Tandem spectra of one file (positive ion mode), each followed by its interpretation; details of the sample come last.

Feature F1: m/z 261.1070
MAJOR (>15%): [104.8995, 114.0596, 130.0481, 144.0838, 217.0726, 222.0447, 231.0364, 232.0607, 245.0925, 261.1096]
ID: Not annotated. Observed at 95 s.

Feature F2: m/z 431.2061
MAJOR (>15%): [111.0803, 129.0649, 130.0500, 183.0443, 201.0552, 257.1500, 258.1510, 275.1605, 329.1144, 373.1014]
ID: Unknown. Observed at 119 s.

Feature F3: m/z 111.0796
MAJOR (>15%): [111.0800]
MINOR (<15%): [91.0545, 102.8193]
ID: Composition C7H11O+; not identified further. This scan alone may not settle the call. Observed at 170 s.

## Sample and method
Source: Homo sapiens
Mass spectrometer: maXis
Method: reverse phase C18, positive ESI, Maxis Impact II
Time: Week 4
Material: skin swab, armpit
Clinical group: healthy
Dataset: Lululemon clothes study
MassIVE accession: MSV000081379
